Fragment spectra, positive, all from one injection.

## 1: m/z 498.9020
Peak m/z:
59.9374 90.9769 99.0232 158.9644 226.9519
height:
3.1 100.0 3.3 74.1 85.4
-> Reads as salt cluster ion (C7H3O10F6Na6+). Estimated probability 0.96. RT = 0.3 min

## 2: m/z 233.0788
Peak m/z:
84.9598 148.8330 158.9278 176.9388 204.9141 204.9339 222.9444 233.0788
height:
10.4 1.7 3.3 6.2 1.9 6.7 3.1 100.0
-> Likely inorganic or metal-containing ion. Estimated probability 0.80. RT = 2.1 min

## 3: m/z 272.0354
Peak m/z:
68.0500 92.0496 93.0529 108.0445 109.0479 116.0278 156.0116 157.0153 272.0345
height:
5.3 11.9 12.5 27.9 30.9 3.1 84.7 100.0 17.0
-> Tentative composition C12H11NNaO3S+. Estimated probability 0.69. RT = 2.3 min.
Ranked candidates for C12H11NO3S [M+Na]+: phenyl 4-aminobenzenesulfonate, Nc1ccc(S(=O)(=O)Oc2ccccc2)cc1, p=0.42; something else, p=0.58

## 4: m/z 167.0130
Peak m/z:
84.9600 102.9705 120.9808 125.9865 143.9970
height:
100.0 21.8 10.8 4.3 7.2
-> Likely inorganic or metal-containing ion. Estimated probability 0.80. RT = 2.6 min

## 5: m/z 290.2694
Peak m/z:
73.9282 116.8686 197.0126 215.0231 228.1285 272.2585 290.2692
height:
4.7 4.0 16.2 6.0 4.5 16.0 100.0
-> Precursor loses H2O to 272.2585. Ion formula C16H36NO3+; adduct and structure open. This scan alone may not settle the call. RT = 3.2 min

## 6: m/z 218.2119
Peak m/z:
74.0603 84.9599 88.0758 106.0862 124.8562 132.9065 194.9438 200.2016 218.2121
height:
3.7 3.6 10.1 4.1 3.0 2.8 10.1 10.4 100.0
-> Precursor loses H2O to 200.2016. Main product ions: 200.2016 C12H26NO+, 88.0758 C4H10NO+. Ion formula C12H28NO2+; adduct and structure open. Estimated probability 1.00. RT = 3.2 min.
Ranked candidates for C12H24O2 [M+NH4]+: Dodecanoic acid, CCCCCCCCCCCC(=O)O, p=0.30; Methyl undecanoate, CCCCCCCCCCC(=O)OC, p=0.05; something else, p=0.65

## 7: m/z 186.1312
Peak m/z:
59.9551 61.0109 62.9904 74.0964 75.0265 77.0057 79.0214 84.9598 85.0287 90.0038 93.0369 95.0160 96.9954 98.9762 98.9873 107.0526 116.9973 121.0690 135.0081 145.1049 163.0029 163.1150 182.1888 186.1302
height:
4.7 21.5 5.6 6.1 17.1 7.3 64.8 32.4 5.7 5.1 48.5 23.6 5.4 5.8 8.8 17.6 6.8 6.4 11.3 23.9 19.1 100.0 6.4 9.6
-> Not annotated. RT = 3.6 min

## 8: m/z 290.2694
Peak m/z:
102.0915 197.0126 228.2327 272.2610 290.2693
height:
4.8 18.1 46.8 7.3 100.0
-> C16H36NO3+; most likely C16H35NO3 as [M+H]+. No structure assigned. Estimated probability 0.76. RT = 3.8 min.
Ranked candidates: decyl-tris(2-hydroxyethyl)azanium, CCCCCCCCCC[N+](CCO)(CCO)CCO as [M]+, p=0.07; 2-[decyl-[2-(2-hydroxyethoxy)ethyl]amino]ethanol, CCCCCCCCCCN(CCO)CCOCCO as [M+H]+, p=0.05; dodecyl-hydroxy-bis(2-hydroxyethyl)azanium, CCCCCCCCCCCC[N+](O)(CCO)CCO as [M]+, p=0.03; something else, p=0.85

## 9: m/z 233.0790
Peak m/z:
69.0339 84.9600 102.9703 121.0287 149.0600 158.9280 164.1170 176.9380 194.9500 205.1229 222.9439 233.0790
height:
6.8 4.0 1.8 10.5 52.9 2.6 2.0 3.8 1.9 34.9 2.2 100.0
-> C11H14NaO4+; most likely C11H14O4 as [M+Na]+. No structure assigned. Estimated probability 0.74. RT = 3.9 min.
Ranked candidates for C11H14O4 [M+Na]+: 2-hydroxyethyl 4-ethoxybenzoate, CCOc1ccc(C(=O)OCCO)cc1 (in silico), p=0.11; something else, p=0.89

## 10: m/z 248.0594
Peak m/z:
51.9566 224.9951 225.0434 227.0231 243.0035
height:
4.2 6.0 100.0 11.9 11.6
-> Likely siloxane background ion. Estimated probability 0.95. RT = 4.0 min

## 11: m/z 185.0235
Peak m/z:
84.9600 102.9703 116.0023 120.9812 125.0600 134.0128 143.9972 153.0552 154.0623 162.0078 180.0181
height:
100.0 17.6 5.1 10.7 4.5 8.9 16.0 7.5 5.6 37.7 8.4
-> Reads as calcium adduct ion (CaC5H9N2O3+). Estimated probability 0.93. RT = 4.3 min

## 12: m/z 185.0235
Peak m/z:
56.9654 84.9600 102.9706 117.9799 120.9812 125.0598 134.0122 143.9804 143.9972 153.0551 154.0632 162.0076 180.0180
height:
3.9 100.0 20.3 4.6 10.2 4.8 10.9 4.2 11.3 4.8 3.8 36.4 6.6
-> Reads as calcium adduct ion (CaC5H9N2O3+). Estimated probability 0.93. RT = 4.9 min

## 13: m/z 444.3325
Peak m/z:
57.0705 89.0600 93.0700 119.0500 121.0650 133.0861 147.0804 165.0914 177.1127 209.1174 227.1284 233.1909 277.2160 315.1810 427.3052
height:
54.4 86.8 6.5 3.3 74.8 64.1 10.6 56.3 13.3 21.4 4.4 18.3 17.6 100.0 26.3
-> Precursor loses NH3 to 427.3052. Likely CC(C)(C)CC(C)(C)c1ccc(OCCOCCOCCOCCOCCO)cc1 (C24H42O6, [M+NH4]+). Estimated probability 0.77. RT = 5.4 min.
Ranked candidates for C24H42O6 [M+NH4]+: CC(C)(C)CC(C)(C)c1ccc(OCCOCCOCCOCCOCCO)cc1, p=0.77; something else, p=0.23

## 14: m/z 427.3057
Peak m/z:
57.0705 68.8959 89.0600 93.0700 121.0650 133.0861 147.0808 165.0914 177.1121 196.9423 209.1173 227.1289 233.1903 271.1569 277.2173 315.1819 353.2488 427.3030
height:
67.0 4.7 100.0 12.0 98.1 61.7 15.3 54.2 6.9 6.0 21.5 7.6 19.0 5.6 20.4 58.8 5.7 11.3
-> [M+H]+ of C24H42O6; best candidate, uncertain: CC(C)(C)CC(C)(C)c1ccc(OCCOCCOCCOCCOCCO)cc1. Estimated probability 0.70. RT = 5.4 min.
Ranked candidates for C24H42O6 [M+H]+: CC(C)(C)CC(C)(C)c1ccc(OCCOCCOCCOCCOCCO)cc1, p=0.70; something else, p=0.30

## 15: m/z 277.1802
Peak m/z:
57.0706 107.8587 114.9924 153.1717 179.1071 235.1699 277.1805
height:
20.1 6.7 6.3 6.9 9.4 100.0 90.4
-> Precursor loses C2H2O to 235.1699. [M+H]+ of C17H24O3; a weak lead is (2,6-ditert-butyl-4-formylphenyl) acetate, CC(=O)Oc1c(C(C)(C)C)cc(C=O)cc1C(C)(C)C or something close to it. Estimated probability 0.50. RT = 5.4 min.
Ranked candidates for C17H24O3 [M+H]+: (2,6-ditert-butyl-4-formylphenyl) acetate, CC(=O)Oc1c(C(C)(C)C)cc(C=O)cc1C(C)(C)C, p=0.21; (2,4-ditert-butyl-6-formylphenyl) acetate, CC(=O)Oc1c(C=O)cc(C(C)(C)C)cc1C(C)(C)C, p=0.05; (3,6-ditert-butyl-2-formylphenyl) acetate, CC(=O)Oc1c(C(C)(C)C)ccc(C(C)(C)C)c1C=O, p=0.03; CC(=O)OC=C1C=C(C(C)(C)C)C(=O)C(C(C)(C)C)=C1, p=0.03; something else, p=0.68

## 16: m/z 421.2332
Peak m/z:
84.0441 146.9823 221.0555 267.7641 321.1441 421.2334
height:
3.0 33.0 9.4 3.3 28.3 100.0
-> [M+Na]+ of C18H39O7P; best candidate, uncertain: Tri(butoxyethyl)phosphate, CCCCOCCOP(=O)(OCCOCCCC)OCCOCCCC. Likely class: Organic phosphoric acids and derivatives. Estimated probability 0.58. RT = 5.4 min.
Ranked candidates for C18H39O7P [M+Na]+: Tri(butoxyethyl)phosphate, CCCCOCCOP(=O)(OCCOCCCC)OCCOCCCC, p=0.65; something else, p=0.35

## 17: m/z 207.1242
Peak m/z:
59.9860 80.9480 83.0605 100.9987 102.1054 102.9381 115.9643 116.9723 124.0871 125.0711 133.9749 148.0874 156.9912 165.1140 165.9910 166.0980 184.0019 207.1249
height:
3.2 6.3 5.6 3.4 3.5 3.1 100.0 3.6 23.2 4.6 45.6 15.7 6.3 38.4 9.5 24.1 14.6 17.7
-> Precursor loses C2H2O to 165.1140. Tentative composition C10H15N4O+. This ion alone may not settle the call. Much of the strong signal is not assigned to this ion. RT = 7.2 min

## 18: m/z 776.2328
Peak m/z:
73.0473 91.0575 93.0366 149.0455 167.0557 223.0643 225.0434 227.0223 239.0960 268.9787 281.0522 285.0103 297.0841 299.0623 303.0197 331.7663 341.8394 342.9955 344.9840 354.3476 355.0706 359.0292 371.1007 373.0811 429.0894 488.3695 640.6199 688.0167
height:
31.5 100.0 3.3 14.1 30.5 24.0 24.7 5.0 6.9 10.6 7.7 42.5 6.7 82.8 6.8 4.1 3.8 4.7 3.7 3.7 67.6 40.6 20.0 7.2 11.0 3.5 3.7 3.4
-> Likely siloxane background ion. Estimated probability 0.95. RT = 7.6 min

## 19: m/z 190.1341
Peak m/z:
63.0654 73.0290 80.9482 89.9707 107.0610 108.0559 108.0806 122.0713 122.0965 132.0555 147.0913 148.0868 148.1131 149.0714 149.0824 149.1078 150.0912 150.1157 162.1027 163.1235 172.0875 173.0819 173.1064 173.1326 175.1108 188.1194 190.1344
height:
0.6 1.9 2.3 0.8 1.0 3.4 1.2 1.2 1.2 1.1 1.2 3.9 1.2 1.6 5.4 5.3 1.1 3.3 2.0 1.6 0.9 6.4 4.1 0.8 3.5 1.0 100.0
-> Precursor loses HCN to 163.1235, C2H4 to 162.1027, C3H6 to 148.0868, C5H8 to 122.0713. Tentative composition C11H16N3+. Estimated probability 0.64. RT = 10.2 min

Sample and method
Instrument: Q Exactive
Study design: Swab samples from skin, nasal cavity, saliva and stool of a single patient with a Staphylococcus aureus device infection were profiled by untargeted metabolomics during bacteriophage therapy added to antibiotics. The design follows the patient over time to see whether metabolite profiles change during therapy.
Sample metadata: run type: blank
Title: Bacteriophage
Tags: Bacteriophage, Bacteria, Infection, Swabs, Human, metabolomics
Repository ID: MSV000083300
